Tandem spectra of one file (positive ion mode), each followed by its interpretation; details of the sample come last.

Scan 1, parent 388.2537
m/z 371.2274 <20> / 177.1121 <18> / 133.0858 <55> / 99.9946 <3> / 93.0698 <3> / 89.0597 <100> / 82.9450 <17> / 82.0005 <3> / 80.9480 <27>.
[M+NH4]+ of C16H34O9, probably Octaethylene glycol, OCCOCCOCCOCCOCCOCCOCCOCCO. Eluted at 308 s.
Ranked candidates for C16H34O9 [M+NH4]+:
  Octaethylene glycol, OCCOCCOCCOCCOCCOCCOCCOCCO 0.76
  not listed 0.24
Annotated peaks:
  m/z 89.0597 C4H9O2+ (*CCOCCO)
  m/z 133.0858 C6H13O3+ (*CCOCCOCCO)
  m/z 177.1121 C8H17O4+ (*CCOCCOCCOCCO)
  m/z 371.2274 C16H35O9+ (NH3 lost)

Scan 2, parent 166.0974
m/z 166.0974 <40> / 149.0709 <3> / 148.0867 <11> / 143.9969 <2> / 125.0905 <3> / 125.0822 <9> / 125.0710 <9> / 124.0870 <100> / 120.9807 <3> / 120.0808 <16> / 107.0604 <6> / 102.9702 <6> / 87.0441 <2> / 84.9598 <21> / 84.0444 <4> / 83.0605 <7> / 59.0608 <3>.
Likely formula C8H11N3O ([M+H]+, ion C8H12N3O+). Eluted at 309 s.
Annotated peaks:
  m/z 83.0605 C4H7N2+ (C4H5NO lost)
  m/z 107.0604 C6H7N2+ (C2H5NO lost)
  m/z 124.0870 C6H10N3+ (C2H2O lost)
  m/z 125.0710 C6H9N2O+ (C2H3N lost)
  m/z 148.0867 C8H10N3+ (H2O lost)
  m/z 166.0974 C8H12N3O+ precursor

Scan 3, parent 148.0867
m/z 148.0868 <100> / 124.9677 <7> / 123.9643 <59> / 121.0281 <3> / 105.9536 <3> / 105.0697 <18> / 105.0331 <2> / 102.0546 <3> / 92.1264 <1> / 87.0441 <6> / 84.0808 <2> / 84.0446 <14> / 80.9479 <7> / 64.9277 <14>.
The ion is C8H10N3+. A better scan would help confirm this. Eluted at 309 s.

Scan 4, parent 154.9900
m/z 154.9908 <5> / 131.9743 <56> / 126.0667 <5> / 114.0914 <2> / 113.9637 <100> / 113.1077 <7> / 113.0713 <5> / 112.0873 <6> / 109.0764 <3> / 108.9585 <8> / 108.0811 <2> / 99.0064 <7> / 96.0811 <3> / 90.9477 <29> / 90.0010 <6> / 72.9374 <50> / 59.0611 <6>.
Reads as inorganic or metal-containing ion. Eluted at 309 s.

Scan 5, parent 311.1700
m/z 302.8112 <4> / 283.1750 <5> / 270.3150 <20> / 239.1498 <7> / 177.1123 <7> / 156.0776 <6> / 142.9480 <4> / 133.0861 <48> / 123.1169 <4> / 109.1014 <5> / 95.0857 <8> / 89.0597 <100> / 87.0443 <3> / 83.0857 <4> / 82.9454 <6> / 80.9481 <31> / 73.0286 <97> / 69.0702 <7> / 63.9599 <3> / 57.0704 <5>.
[M+H]+ of C13H26O8; a weak lead is O=COCCOCCOCCOCCOCCOCCO or something close to it. Eluted at 311 s.
Ranked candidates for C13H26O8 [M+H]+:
  O=COCCOCCOCCOCCOCCOCCO 0.45
  not listed 0.55
Annotated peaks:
  m/z 57.0704 C4H9+
  m/z 69.0702 C5H9+
  m/z 73.0286 C3H5O2+
  m/z 83.0857 C6H11+
  m/z 89.0597 C4H9O2+
  m/z 95.0857 C7H11+
  m/z 109.1014 C8H13+
  m/z 123.1169 C9H15+ (C4H12O8 lost)
  m/z 133.0861 C6H13O3+ (C7H14O5 lost)
  m/z 177.1123 C8H17O4+ (C5H10O4 lost)
  m/z 239.1498 C10H23O6+ (C3H4O2 lost)
  m/z 283.1750 C12H27O7+ (CO lost)

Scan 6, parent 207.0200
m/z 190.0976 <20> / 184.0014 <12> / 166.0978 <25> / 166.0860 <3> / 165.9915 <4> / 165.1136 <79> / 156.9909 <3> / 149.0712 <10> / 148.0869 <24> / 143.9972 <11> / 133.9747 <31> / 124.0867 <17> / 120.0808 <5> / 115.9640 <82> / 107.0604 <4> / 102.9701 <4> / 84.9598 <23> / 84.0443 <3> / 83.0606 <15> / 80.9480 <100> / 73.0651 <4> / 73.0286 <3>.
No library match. No confident formula. Eluted at 312 s.

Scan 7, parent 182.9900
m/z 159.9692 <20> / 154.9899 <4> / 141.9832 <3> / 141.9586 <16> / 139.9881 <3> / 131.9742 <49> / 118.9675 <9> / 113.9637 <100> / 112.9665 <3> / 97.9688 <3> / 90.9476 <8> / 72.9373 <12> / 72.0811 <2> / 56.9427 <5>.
Reads as inorganic or metal-containing ion. Eluted at 313 s.

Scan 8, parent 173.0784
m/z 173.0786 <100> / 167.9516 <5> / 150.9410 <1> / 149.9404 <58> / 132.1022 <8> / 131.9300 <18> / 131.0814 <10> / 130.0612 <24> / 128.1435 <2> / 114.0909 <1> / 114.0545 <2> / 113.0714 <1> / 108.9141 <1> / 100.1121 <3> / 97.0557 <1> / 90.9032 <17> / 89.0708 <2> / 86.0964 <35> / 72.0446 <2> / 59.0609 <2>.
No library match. No confident formula. Fragments with one fitting formula: 131.0814 C5H11N2O2+. Eluted at 313 s.

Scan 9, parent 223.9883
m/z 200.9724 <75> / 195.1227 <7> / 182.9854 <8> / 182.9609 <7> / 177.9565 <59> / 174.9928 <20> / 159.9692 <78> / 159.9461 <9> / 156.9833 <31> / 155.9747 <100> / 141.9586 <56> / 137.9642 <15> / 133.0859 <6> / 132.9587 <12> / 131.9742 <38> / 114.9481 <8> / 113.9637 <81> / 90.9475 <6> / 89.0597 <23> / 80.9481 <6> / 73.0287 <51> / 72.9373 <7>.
Reads as inorganic or metal-containing ion. Eluted at 314 s.

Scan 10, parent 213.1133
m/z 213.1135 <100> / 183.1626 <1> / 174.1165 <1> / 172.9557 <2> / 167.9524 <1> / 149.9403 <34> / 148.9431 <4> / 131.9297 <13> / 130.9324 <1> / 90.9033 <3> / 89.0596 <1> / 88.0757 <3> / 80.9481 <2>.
Reads as inorganic or metal-containing ion. Eluted at 314 s.

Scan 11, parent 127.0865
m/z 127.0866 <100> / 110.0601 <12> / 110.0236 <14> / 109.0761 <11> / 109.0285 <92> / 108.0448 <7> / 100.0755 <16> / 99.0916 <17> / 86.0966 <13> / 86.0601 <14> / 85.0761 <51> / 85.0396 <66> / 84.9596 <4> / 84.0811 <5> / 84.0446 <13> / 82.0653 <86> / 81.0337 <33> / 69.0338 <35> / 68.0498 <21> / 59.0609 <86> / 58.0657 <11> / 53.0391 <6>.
Likely formula C6H10N2O ([M+H]+, ion C6H11N2O+). Eluted at 316 s.
Ranked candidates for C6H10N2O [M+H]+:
  2,4-dimethyl-4,5-dihydro-1H-pyrimidin-6-one, CC1=NC(C)CC(=O)N1 0.51
  2,5-dimethyl-4,5-dihydro-1H-pyrimidin-6-one, CC1=NCC(C)C(=O)N1 0.12
  2-methyl-1,4,5,6-tetrahydro-1,3-diazepin-7-one, CC1=NCCCC(=O)N1 0.05
  not listed 0.32
Annotated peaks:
  m/z 53.0391 C4H5+ (C2H6N2O lost)
  m/z 58.0657 C3H8N+ (C3H3NO lost)
  m/z 59.0609 C2H7N2+ (C4H4O lost)
  m/z 68.0498 C4H6N+ (C2H5NO lost)
  m/z 69.0338 C4H5O+ (C2H6N2 lost)
  m/z 81.0337 C5H5O+ (CH6N2 lost)
  m/z 82.0653 C5H8N+ (CH3NO lost)
  m/z 84.0446 C4H6NO+ (C2H5N lost)
  m/z 84.0811 C5H10N+ (HNCO lost)
  m/z 85.0396 C3H5N2O+ (C3H6 lost)
  m/z 85.0761 C4H9N2+ (C2H2O lost)
  m/z 86.0601 C4H8NO+ (C2H3N lost)
  m/z 99.0916 C5H11N2+ (CO lost)
  m/z 100.0755 C5H10NO+ (HCN lost)
  m/z 109.0761 C6H9N2+ (H2O lost)
  m/z 110.0601 C6H8NO+ (NH3 lost)
  m/z 127.0866 C6H11N2O+ precursor

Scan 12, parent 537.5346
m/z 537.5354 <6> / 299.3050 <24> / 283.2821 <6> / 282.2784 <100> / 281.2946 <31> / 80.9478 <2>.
[M+H]+ of C34H68N2O2; a weak lead is N-[2-(hexadecanoylamino)ethyl]hexadecanamide, CCCCCCCCCCCCCCCC(=O)NCCNC(=O)CCCCCCCCCCCCCCC or something close to it. Likely class: Fatty Acyls. Eluted at 317 s.
Ranked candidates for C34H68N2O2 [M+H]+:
  N-[2-(hexadecanoylamino)ethyl]hexadecanamide, CCCCCCCCCCCCCCCC(=O)NCCNC(=O)CCCCCCCCCCCCCCC 0.68
  not listed 0.32
Annotated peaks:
  m/z 281.2946 C18H37N2+
  m/z 282.2784 C18H36NO+
  m/z 299.3050 C18H39N2O+
  m/z 537.5354 C34H69N2O2+ precursor

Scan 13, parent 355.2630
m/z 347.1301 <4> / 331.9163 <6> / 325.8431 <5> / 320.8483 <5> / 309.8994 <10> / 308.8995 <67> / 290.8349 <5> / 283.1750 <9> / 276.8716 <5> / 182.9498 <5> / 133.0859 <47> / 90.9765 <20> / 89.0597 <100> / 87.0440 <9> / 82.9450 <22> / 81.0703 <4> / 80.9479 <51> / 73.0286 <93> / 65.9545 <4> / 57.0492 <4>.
The ion is C24H35O2+. A better scan would help confirm this. Some main peaks are unassigned, so the spectrum may be mixed. Eluted at 318 s.

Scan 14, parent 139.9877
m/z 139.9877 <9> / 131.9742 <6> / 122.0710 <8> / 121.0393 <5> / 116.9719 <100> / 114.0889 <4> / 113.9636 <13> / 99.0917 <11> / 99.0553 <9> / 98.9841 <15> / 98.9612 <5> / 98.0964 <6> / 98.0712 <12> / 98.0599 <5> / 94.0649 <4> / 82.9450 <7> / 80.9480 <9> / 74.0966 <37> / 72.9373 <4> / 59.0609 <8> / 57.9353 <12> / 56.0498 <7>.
Reads as inorganic or metal-containing ion. A better scan would help confirm this. Eluted at 319 s.

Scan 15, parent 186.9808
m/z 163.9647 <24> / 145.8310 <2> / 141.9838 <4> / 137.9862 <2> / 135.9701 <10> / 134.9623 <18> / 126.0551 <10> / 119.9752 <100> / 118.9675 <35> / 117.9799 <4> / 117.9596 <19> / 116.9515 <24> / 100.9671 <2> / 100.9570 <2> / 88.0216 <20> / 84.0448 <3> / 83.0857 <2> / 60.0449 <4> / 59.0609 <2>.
Reads as inorganic or metal-containing ion. Eluted at 319 s.

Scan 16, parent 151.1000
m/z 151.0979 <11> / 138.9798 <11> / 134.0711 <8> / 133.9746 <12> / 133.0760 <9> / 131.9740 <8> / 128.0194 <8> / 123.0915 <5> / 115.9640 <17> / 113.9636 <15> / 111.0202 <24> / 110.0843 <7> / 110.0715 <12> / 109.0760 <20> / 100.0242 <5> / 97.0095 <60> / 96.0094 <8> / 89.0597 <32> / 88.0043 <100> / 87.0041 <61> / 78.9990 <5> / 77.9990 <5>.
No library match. No confident formula. Eluted at 321 s.

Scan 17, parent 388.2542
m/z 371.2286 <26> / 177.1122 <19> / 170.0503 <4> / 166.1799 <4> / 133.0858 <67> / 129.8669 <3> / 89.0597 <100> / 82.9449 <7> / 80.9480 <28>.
[M+NH4]+ of C16H34O9, probably Octaethylene glycol, OCCOCCOCCOCCOCCOCCOCCOCCO. Eluted at 323 s.
Ranked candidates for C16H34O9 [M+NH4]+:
  Octaethylene glycol, OCCOCCOCCOCCOCCOCCOCCOCCO 0.89
  not listed 0.11
Annotated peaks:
  m/z 89.0597 C4H9O2+ (*CCOCCO)
  m/z 133.0858 C6H13O3+ (*CCOCCOCCO)
  m/z 177.1122 C8H17O4+ (*CCOCCOCCOCCO)
  m/z 371.2286 C16H35O9+ (NH3 lost)

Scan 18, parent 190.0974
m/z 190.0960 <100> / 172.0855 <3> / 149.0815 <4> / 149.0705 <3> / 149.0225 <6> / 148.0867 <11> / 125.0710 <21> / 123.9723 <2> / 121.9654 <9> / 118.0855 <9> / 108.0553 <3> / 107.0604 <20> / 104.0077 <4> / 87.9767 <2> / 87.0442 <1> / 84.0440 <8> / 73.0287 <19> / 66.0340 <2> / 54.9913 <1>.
Likely formula C10H11N3O ([M+H]+, ion C10H12N3O+). Eluted at 323 s.
Ranked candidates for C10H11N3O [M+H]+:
  Cc1cc(C)n2c(=O)cc(C)nc2n1 (in silico) 0.12
  not listed 0.88
Annotated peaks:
  m/z 66.0340 C4H4N+ (C6H8N2O lost)
  m/z 84.0440 C4H6NO+ (C6H6N2 lost)
  m/z 107.0604 C6H7N2+ (C4H5NO lost)
  m/z 108.0553 C5H6N3+ (C5H6O lost)
  m/z 125.0710 C6H9N2O+ (C4H3N lost)
  m/z 148.0867 C8H10N3+ (C2H2O lost)
  m/z 149.0705 C8H9N2O+ (C2H3N lost)
  m/z 190.0960 C10H12N3O+ precursor

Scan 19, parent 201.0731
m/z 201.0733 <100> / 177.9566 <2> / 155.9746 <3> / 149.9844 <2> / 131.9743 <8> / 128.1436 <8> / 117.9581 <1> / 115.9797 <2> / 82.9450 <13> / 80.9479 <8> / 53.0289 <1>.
Reads as inorganic or metal-containing ion. Eluted at 323 s.

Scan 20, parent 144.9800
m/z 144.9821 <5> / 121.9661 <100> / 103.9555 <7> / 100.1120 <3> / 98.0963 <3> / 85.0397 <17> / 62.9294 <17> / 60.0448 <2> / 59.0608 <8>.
Reads as inorganic or metal-containing ion. A better scan would help confirm this. Eluted at 324 s.

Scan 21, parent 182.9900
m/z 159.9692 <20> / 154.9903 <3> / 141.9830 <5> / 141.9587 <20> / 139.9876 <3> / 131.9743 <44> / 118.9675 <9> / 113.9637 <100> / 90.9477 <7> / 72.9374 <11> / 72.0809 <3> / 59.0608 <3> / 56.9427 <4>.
Reads as inorganic or metal-containing ion. Eluted at 324 s.

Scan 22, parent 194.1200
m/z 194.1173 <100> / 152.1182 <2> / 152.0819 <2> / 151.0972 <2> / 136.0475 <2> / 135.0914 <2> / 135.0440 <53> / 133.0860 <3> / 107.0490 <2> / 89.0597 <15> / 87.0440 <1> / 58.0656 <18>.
Likely formula C11H15NO2 ([M+H]+, ion C11H16NO2+). Eluted at 325 s.
Annotated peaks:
  m/z 58.0656 C3H8N+ (C8H8O2 lost)
  m/z 107.0490 C7H7O+ (C4H9NO lost)
  m/z 135.0440 C8H7O2+ (C3H9N lost)
  m/z 194.1173 C11H16NO2+ precursor

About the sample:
Source given for the study: environmental samples
Mass spectrometer: Q Exactive
Preparation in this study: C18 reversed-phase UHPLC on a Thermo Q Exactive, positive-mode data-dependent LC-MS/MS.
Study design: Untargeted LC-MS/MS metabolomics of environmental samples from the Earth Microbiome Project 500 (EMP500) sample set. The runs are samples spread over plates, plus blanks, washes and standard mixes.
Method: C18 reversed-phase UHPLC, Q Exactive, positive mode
Dataset: EMP 500 Metabolomics
Repository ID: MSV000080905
